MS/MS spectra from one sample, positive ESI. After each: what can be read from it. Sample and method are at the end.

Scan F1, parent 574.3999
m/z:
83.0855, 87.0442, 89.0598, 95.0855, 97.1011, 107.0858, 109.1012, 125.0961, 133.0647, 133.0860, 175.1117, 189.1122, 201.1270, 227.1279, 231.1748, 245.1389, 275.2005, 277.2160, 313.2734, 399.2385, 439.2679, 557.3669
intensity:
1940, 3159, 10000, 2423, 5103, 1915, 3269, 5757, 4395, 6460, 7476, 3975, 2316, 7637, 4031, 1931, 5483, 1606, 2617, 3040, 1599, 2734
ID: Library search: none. No formula scored well. By mass alone: 133.0860 C6H13O3+, 125.0961 C8H13O+, 109.1012 C8H13+, 107.0858 C8H11+, 97.1011 C7H13+, 95.0855 C7H11+, 89.0598 C4H9O2+, 87.0442 C4H7O2+, 83.0855 C6H11+. RT 5.8 min.

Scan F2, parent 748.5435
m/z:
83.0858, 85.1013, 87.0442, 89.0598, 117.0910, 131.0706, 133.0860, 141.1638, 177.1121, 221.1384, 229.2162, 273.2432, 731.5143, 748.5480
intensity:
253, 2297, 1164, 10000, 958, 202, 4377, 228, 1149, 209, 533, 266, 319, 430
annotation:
-, C6H13+, C4H7O2+, C4H9O2+, C6H13O2+, -, C6H13O3+, -, C8H17O4+, -, C14H29O2+, -, -, C36H78NO14+ precursor
ID: Tentatively CCCCCCCCCCOCCOCCOCCOCCOCCOCCOCCOCCOCCOCCOCCOCCOCCO or a related isomer (C36H74O14, [M+NH4]+). Likely class: Organooxygen compounds. (p = 0.59). RT 5.8 min.
Chance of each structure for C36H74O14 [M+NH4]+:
  CCCCCCCCCCOCCOCCOCCOCCOCCOCCOCCOCCOCCOCCOCCOCCOCCO 0.59
  none of these 0.41

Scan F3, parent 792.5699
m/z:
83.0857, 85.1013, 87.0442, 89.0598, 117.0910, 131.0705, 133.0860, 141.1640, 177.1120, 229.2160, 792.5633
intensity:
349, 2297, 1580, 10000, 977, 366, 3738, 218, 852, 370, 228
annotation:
-, C6H13+, C4H7O2+, C4H9O2+, C6H13O2+, -, C6H13O3+, -, C8H17O4+, -, C38H82NO15+ precursor
ID: Tentatively CCCCCCCCCCOCCOCCOCCOCCOCCOCCOCCOCCOCCOCCOCCOCCOCCOCCO or a related isomer (C38H78O15, [M+NH4]+). (p = 0.69). RT 5.8 min.
Chance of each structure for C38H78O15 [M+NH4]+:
  CCCCCCCCCCOCCOCCOCCOCCOCCOCCOCCOCCOCCOCCOCCOCCOCCOCCO 0.69
  none of these 0.31

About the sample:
Source given for the study: Homo sapiens
Acquired on: Q Exactive
Preparation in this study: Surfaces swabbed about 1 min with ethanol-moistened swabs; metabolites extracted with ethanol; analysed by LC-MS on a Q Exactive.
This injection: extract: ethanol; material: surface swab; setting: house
Study: Homechem LCMS data
MassIVE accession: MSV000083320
